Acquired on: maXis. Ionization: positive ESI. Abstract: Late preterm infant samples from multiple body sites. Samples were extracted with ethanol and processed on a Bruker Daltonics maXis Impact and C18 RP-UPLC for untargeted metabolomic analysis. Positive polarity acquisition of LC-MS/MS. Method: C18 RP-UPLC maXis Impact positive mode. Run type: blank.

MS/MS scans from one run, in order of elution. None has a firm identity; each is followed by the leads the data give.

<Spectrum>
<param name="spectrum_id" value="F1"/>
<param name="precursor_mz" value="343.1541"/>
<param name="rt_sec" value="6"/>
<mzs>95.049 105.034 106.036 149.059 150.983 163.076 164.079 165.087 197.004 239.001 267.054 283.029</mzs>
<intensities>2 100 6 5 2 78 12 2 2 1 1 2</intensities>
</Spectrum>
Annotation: [M+H]+ of C20H22O5; best candidate, uncertain: Di(propylene glycol) dibenzoate, CC(COCC(C)OC(=O)c1ccccc1)OC(=O)c1ccccc1. Likely class: Benzene and substituted derivatives.
Chance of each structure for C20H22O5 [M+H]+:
  Di(propylene glycol) dibenzoate, CC(COCC(C)OC(=O)c1ccccc1)OC(=O)c1ccccc1, p=0.60
  2-(2-benzoyloxypropoxy)propyl benzoate, CC(COC(=O)c1ccccc1)OCC(C)OC(=O)c1ccccc1, p=0.11
  3-(3-benzoyloxypropoxy)propyl benzoate, O=C(OCCCOCCCOC(=O)c1ccccc1)c1ccccc1, p=0.10
  2-(1-benzoyloxypropan-2-yloxy)propyl benzoate, CC(COC(=O)c1ccccc1)OC(C)COC(=O)c1ccccc1, p=0.09
  none of these, p=0.10
Assigned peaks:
  m/z 163.076 C10H11O2+
  m/z 149.059 C9H9O2+
  m/z 105.034 C7H5O+

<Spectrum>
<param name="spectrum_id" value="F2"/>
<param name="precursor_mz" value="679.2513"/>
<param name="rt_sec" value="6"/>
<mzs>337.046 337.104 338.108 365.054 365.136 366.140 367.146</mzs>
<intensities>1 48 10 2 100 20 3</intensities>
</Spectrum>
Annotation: Candidate ion formulas, none certain: C40H39O10+ 0.12.

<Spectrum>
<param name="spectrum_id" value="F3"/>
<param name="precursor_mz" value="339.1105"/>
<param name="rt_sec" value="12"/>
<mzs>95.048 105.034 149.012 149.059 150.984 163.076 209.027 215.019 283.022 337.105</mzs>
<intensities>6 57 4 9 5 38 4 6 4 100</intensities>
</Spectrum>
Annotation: [M+Na]+ of C18H18O5; best candidate, uncertain: Diethylene glycol dibenzoate, O=C(OCCOCCOC(=O)c1ccccc1)c1ccccc1. What was isolated is the M+2 isotope of that ion.

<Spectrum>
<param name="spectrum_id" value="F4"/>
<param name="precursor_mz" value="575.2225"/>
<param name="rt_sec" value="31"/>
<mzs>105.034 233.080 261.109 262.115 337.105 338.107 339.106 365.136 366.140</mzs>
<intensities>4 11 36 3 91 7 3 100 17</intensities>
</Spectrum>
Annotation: Likely formula C31H36O9 ([M+Na]+, ion C31H36NaO9+).

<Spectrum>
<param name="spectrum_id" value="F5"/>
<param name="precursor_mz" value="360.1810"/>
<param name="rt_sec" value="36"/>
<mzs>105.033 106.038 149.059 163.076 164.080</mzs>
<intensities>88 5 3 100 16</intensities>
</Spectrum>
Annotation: [M+NH4]+ of C20H22O5; best candidate, uncertain: Di(propylene glycol) dibenzoate, CC(COCC(C)OC(=O)c1ccccc1)OC(=O)c1ccccc1.
Chance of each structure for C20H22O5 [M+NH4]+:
  Di(propylene glycol) dibenzoate, CC(COCC(C)OC(=O)c1ccccc1)OC(=O)c1ccccc1, p=0.63
  2-(2-benzoyloxypropoxy)propyl benzoate, CC(COC(=O)c1ccccc1)OCC(C)OC(=O)c1ccccc1, p=0.14
  2-(1-benzoyloxypropan-2-yloxy)propyl benzoate, CC(COC(=O)c1ccccc1)OC(C)COC(=O)c1ccccc1, p=0.06
  3-(3-benzoyloxypropoxy)propyl benzoate, O=C(OCCCOCCCOC(=O)c1ccccc1)c1ccccc1, p=0.04
  none of these, p=0.13
Assigned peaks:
  m/z 163.076 C10H11O2+
  m/z 105.033 C7H5O+

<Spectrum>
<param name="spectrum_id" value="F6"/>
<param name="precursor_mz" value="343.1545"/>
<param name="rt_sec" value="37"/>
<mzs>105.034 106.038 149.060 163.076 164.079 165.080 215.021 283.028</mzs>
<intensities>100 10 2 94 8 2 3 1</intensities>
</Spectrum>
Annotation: [M+H]+ of C20H22O5; best candidate, uncertain: Di(propylene glycol) dibenzoate, CC(COCC(C)OC(=O)c1ccccc1)OC(=O)c1ccccc1.
Chance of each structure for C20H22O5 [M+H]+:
  Di(propylene glycol) dibenzoate, CC(COCC(C)OC(=O)c1ccccc1)OC(=O)c1ccccc1, p=0.61
  2-(2-benzoyloxypropoxy)propyl benzoate, CC(COC(=O)c1ccccc1)OCC(C)OC(=O)c1ccccc1, p=0.11
  3-(3-benzoyloxypropoxy)propyl benzoate, O=C(OCCCOCCCOC(=O)c1ccccc1)c1ccccc1, p=0.10
  2-(1-benzoyloxypropan-2-yloxy)propyl benzoate, CC(COC(=O)c1ccccc1)OC(C)COC(=O)c1ccccc1, p=0.09
  none of these, p=0.09
Assigned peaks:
  m/z 163.076 C10H11O2+
  m/z 105.034 C7H5O+

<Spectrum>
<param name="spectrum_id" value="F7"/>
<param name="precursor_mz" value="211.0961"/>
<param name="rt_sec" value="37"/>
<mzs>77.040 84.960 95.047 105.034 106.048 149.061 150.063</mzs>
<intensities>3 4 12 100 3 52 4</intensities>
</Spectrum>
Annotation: [M+H]+ of C11H14O4, probably 2-(2-Hydroxyethoxy)ethyl benzoate, O=C(OCCOCCO)c1ccccc1.
Chance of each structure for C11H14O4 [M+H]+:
  2-(2-Hydroxyethoxy)ethyl benzoate, O=C(OCCOCCO)c1ccccc1, p=0.75
  none of these, p=0.25
Assigned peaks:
  m/z 149.061 C9H9O2+ loss of C2H6O2
  m/z 105.034 C7H5O+ benzoyl

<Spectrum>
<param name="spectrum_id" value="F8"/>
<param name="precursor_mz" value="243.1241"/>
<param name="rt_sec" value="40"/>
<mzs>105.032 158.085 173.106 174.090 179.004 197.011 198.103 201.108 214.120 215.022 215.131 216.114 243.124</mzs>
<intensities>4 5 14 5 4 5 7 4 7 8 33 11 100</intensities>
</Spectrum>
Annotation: Candidate ion formulas, none certain: C13H15N4O+ 0.90. Top candidate: [M+H]+ of C13H14N4O. If C13H15N4O+: main product ions: 216.114 C12H14N3O+, 215.131 C12H15N4+, 198.103 C12H12N3+, 173.106 C11H13N2+. Neutral losses: HCN to 216.114, CO to 215.131, CH3NO to 198.103.

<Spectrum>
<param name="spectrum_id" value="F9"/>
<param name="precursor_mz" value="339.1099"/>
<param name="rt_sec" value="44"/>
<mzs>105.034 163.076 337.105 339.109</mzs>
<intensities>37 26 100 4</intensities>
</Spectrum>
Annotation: [M+Na]+ of C18H18O5; best candidate, uncertain: Diethylene glycol dibenzoate, O=C(OCCOCCOC(=O)c1ccccc1)c1ccccc1. What was isolated is the M+2 isotope of that ion.

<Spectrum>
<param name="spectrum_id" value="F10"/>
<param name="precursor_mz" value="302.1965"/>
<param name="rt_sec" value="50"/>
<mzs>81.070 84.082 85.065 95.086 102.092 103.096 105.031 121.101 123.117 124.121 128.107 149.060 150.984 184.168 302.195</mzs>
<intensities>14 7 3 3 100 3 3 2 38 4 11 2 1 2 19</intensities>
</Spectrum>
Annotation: [M+H]+ of C15H27NO5; best candidate, uncertain: CC1(C)CC(OC(=O)CCC(=O)O)CC(C)(C)N1CCO.
Chance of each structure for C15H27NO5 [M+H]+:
  CC1(C)CC(OC(=O)CCC(=O)O)CC(C)(C)N1CCO, p=0.66
  CC1(C)CC(O)CC(C)(C)N1CCOC(=O)CCC(=O)O, p=0.05
  CCON1C(C)(C)CC(OC(=O)CCC(=O)O)CC1(C)C, p=0.04
  CC(O)N1C(C)(C)CC(OC(=O)CCC(=O)O)CC1(C)C, p=0.03
  none of these, p=0.22
Assigned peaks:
  m/z 302.195 C15H28NO5+ (precursor)
  m/z 128.107 C7H14NO+
  m/z 123.117 C9H15+
  m/z 102.092 C5H12NO+
  m/z 84.082 C5H10N+
  m/z 81.070 C6H9+

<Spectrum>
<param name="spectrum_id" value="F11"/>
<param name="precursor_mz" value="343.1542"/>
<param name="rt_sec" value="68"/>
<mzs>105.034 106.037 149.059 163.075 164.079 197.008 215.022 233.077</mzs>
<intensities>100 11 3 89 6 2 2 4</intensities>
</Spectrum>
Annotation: [M+H]+ of C20H22O5; best candidate, uncertain: Di(propylene glycol) dibenzoate, CC(COCC(C)OC(=O)c1ccccc1)OC(=O)c1ccccc1.
Chance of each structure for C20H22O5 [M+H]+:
  Di(propylene glycol) dibenzoate, CC(COCC(C)OC(=O)c1ccccc1)OC(=O)c1ccccc1, p=0.60
  2-(2-benzoyloxypropoxy)propyl benzoate, CC(COC(=O)c1ccccc1)OCC(C)OC(=O)c1ccccc1, p=0.11
  3-(3-benzoyloxypropoxy)propyl benzoate, O=C(OCCCOCCCOC(=O)c1ccccc1)c1ccccc1, p=0.10
  2-(1-benzoyloxypropan-2-yloxy)propyl benzoate, CC(COC(=O)c1ccccc1)OC(C)COC(=O)c1ccccc1, p=0.09
  none of these, p=0.10
Assigned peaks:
  m/z 163.075 C10H11O2+
  m/z 105.034 C7H5O+

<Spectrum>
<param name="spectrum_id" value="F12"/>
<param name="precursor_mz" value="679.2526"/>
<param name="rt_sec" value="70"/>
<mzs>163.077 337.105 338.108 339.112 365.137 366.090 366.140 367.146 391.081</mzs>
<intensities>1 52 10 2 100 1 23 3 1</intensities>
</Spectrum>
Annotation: Candidate ion formulas, none certain: C40H39O10+ 0.19.

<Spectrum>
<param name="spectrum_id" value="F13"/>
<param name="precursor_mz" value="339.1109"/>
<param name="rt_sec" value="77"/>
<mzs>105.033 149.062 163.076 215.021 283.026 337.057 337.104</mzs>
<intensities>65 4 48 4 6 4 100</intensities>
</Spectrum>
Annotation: [M+Na]+ of C18H18O5; best candidate, uncertain: Diethylene glycol dibenzoate, O=C(OCCOCCOC(=O)c1ccccc1)c1ccccc1. What was isolated is the M+2 isotope of that ion.

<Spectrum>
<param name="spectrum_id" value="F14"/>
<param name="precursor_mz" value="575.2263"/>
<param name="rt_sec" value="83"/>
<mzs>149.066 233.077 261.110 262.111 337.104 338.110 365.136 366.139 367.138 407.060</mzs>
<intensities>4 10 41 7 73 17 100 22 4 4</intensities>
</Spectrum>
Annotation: Likely formula C31H36O9 ([M+Na]+, ion C31H36NaO9+).
Assigned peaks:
  m/z 233.077 C11H14NaO4+

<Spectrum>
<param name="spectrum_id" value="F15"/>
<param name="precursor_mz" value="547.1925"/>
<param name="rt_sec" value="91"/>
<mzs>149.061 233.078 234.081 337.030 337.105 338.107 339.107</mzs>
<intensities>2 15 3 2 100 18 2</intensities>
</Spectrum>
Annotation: Candidate ion formulas, none certain: C26H31N2O11+ 0.10.

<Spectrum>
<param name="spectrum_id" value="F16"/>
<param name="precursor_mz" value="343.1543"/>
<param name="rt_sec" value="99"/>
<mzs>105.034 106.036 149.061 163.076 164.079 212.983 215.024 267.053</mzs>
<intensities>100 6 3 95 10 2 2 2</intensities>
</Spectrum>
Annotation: [M+H]+ of C20H22O5; best candidate, uncertain: Di(propylene glycol) dibenzoate, CC(COCC(C)OC(=O)c1ccccc1)OC(=O)c1ccccc1.
Chance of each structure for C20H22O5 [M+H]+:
  Di(propylene glycol) dibenzoate, CC(COCC(C)OC(=O)c1ccccc1)OC(=O)c1ccccc1, p=0.61
  2-(2-benzoyloxypropoxy)propyl benzoate, CC(COC(=O)c1ccccc1)OCC(C)OC(=O)c1ccccc1, p=0.11
  3-(3-benzoyloxypropoxy)propyl benzoate, O=C(OCCCOCCCOC(=O)c1ccccc1)c1ccccc1, p=0.10
  2-(1-benzoyloxypropan-2-yloxy)propyl benzoate, CC(COC(=O)c1ccccc1)OC(C)COC(=O)c1ccccc1, p=0.09
  none of these, p=0.09
Assigned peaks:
  m/z 163.076 C10H11O2+
  m/z 105.034 C7H5O+

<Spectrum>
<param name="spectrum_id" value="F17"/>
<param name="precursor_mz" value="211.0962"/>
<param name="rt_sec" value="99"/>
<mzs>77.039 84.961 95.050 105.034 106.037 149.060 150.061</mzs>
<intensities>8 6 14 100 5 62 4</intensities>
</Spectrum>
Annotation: [M+H]+ of C11H14O4, probably 2-(2-Hydroxyethoxy)ethyl benzoate, O=C(OCCOCCO)c1ccccc1.
Chance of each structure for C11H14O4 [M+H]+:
  2-(2-Hydroxyethoxy)ethyl benzoate, O=C(OCCOCCO)c1ccccc1, p=0.75
  none of these, p=0.25
Assigned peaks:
  m/z 149.060 C9H9O2+ loss of C2H6O2
  m/z 105.034 C7H5O+ benzoyl
  m/z 95.050 C6H7O+
  m/z 77.039 C6H5+ phenyl

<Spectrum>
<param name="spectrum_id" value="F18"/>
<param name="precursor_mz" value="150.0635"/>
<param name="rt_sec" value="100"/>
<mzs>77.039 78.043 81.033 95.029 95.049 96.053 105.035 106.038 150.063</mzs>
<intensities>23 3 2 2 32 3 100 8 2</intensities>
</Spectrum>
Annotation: Composition C9H9O2+; not identified further. What was isolated is the M+1 isotope of that ion.

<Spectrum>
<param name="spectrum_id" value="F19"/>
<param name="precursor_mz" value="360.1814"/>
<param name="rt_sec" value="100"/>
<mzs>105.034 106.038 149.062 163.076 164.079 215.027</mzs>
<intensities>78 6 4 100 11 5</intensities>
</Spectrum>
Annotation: [M+NH4]+ of C20H22O5; best candidate, uncertain: Di(propylene glycol) dibenzoate, CC(COCC(C)OC(=O)c1ccccc1)OC(=O)c1ccccc1.
Chance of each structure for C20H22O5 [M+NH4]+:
  Di(propylene glycol) dibenzoate, CC(COCC(C)OC(=O)c1ccccc1)OC(=O)c1ccccc1, p=0.63
  2-(2-benzoyloxypropoxy)propyl benzoate, CC(COC(=O)c1ccccc1)OCC(C)OC(=O)c1ccccc1, p=0.14
  2-(1-benzoyloxypropan-2-yloxy)propyl benzoate, CC(COC(=O)c1ccccc1)OC(C)COC(=O)c1ccccc1, p=0.06
  3-(3-benzoyloxypropoxy)propyl benzoate, O=C(OCCCOCCCOC(=O)c1ccccc1)c1ccccc1, p=0.04
  none of these, p=0.13
Assigned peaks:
  m/z 163.076 C10H11O2+
  m/z 105.034 C7H5O+

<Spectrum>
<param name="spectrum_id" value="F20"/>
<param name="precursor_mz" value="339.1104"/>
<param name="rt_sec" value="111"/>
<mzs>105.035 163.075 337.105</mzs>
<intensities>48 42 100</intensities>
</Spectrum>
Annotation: [M+Na]+ of C18H18O5, probably Diethylene glycol dibenzoate, O=C(OCCOCCOC(=O)c1ccccc1)c1ccccc1. What was isolated is the M+2 isotope of that ion.

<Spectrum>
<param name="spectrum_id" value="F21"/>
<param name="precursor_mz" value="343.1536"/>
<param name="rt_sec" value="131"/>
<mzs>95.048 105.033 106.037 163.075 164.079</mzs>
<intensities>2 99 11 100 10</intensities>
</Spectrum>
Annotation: [M+H]+ of C20H22O5; best candidate, uncertain: Di(propylene glycol) dibenzoate, CC(COCC(C)OC(=O)c1ccccc1)OC(=O)c1ccccc1.
Chance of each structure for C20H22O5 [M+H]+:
  Di(propylene glycol) dibenzoate, CC(COCC(C)OC(=O)c1ccccc1)OC(=O)c1ccccc1, p=0.61
  2-(2-benzoyloxypropoxy)propyl benzoate, CC(COC(=O)c1ccccc1)OCC(C)OC(=O)c1ccccc1, p=0.11
  3-(3-benzoyloxypropoxy)propyl benzoate, O=C(OCCCOCCCOC(=O)c1ccccc1)c1ccccc1, p=0.10
  2-(1-benzoyloxypropan-2-yloxy)propyl benzoate, CC(COC(=O)c1ccccc1)OC(C)COC(=O)c1ccccc1, p=0.09
  none of these, p=0.09
Assigned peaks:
  m/z 163.075 C10H11O2+
  m/z 105.033 C7H5O+

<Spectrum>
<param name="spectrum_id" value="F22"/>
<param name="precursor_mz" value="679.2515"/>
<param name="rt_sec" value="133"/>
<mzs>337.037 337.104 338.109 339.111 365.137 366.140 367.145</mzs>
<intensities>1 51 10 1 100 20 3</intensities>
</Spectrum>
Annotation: Candidate ion formulas, none certain: C40H39O10+ 0.17.
